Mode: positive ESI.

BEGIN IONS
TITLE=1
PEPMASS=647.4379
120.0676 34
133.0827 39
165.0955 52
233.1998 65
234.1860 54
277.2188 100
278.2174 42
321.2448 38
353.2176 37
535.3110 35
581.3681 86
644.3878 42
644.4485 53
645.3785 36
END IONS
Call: Best ion formula, uncertain: C34H63O11+. This scan alone may not settle the call. Some main peaks are unassigned, so the spectrum may be mixed. It comes off at 761 s.

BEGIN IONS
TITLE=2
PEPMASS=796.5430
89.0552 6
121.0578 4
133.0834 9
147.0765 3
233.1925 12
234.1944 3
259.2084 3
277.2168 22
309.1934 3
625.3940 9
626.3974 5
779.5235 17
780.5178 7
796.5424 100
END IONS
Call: Ion formula C40H78NO14+; adduct and structure open. This scan alone may not settle the call. It comes off at 761 s.

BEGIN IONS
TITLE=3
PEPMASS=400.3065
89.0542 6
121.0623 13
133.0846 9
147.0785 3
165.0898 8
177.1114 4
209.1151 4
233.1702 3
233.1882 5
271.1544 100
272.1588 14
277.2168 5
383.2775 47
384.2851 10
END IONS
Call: Fragment formulas: 383.2775 C22H39O5+, 271.1544 C14H23O5+, 209.1151 C12H17O3+, 165.0898 C10H13O2+. Tentatively Triton X-45(n=4), CC(C)(C)CC(C)(C)c1ccc(OCCOCCOCCOCCO)cc1 (C22H38O5, [M+NH4]+). Class: Benzene and substituted derivatives. (p = 0.66). It comes off at 776 s.
Ranked candidates for C22H38O5 [M+NH4]+: Triton X-45(n=4), CC(C)(C)CC(C)(C)c1ccc(OCCOCCOCCOCCO)cc1 0.66; CCCCCC(C)(C)c1ccc(OCCOCCOCCOCCO)cc1 0.03; other 0.31

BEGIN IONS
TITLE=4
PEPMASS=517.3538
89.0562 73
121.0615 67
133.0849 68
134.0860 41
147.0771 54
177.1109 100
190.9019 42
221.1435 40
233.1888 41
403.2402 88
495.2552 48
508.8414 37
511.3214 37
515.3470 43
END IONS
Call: Best ion formula, uncertain: C31H49O6+. This scan alone may not settle the call. Some main peaks are unassigned, so the spectrum may be mixed. It comes off at 773 s.

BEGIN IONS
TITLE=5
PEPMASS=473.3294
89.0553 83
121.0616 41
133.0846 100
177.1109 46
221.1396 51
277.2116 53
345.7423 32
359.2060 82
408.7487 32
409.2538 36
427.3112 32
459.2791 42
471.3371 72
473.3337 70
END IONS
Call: Best ion formula, uncertain: C26H47O7+. The selected precursor is its M+2 isotope peak. It comes off at 775 s.

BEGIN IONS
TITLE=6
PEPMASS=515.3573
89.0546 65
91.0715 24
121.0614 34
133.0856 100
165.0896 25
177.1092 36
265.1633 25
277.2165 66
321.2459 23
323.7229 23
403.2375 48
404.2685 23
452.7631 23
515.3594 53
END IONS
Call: Assigned ions: 277.2165 C18H29O2+, 265.1633 C12H25O6+, 165.0896 C10H13O2+. Best ion formula, uncertain: C28H51O8+. Some main peaks are unassigned, so the spectrum may be mixed. It comes off at 782 s.

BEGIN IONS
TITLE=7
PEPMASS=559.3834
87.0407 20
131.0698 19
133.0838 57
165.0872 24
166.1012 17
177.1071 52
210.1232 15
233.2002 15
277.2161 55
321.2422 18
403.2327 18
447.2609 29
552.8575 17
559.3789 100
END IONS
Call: Best ion formula, uncertain: C30H55O9+. Some main peaks are unassigned, so the spectrum may be mixed. It comes off at 782 s.

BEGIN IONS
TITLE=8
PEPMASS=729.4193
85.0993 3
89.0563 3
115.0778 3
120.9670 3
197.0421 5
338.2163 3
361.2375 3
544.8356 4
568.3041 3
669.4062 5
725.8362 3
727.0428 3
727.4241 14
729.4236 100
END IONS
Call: Best ion formula, uncertain: C39H62NaO11+. This scan alone may not settle the call. It comes off at 773 s.

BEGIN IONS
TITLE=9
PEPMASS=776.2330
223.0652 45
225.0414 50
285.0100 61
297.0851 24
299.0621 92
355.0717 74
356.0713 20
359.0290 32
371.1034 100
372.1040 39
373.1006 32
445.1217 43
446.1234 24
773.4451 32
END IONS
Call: Likely siloxane background ion. (p = 0.95). It comes off at 763 s.

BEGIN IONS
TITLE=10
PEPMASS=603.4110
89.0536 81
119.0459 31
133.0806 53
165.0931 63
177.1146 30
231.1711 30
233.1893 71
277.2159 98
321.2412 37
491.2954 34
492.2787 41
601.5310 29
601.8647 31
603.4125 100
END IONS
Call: Best ion formula, uncertain: C32H59O10+. This scan alone may not settle the call. Some main peaks are unassigned, so the spectrum may be mixed. It comes off at 766 s.

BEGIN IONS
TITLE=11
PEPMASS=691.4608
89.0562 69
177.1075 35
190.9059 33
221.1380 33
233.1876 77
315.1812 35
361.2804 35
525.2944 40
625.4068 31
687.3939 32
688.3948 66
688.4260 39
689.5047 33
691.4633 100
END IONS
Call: Best ion formula, uncertain: C36H67O12+. This scan alone may not settle the call. Some main peaks are unassigned, so the spectrum may be mixed. It comes off at 761 s.

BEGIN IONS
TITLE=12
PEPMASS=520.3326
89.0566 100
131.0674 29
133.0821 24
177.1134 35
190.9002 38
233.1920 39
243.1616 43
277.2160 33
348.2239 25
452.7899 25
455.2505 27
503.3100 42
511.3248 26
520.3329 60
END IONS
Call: Best ion formula, uncertain: C22H50NO12+. This scan alone may not settle the call. Some main peaks are unassigned, so the spectrum may be mixed. It comes off at 779 s.

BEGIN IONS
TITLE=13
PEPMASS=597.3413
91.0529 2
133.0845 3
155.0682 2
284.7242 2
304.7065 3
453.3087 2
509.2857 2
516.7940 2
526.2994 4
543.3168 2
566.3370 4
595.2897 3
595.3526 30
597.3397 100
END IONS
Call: Best ion formula, uncertain: C30H54KO9+. This ion alone may not settle the call. It comes off at 762 s.

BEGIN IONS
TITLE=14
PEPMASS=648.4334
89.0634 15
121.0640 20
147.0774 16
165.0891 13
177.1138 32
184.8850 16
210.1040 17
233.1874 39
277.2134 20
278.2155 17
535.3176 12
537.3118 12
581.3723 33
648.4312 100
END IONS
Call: Best ion formula, uncertain: C34H63O11+. The selected precursor is its M+1 isotope peak. It comes off at 767 s.

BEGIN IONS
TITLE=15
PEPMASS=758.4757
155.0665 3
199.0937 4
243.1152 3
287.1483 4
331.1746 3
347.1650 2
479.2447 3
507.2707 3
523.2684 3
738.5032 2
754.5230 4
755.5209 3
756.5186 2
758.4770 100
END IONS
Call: Ion formula C32H72NO18+; adduct and structure open. This ion alone may not settle the call. It comes off at 776 s.

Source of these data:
Source: Citrus sinensis
Acquired on: maXis 4G
Material: leaf
Extract: ethanol (100%)
Title: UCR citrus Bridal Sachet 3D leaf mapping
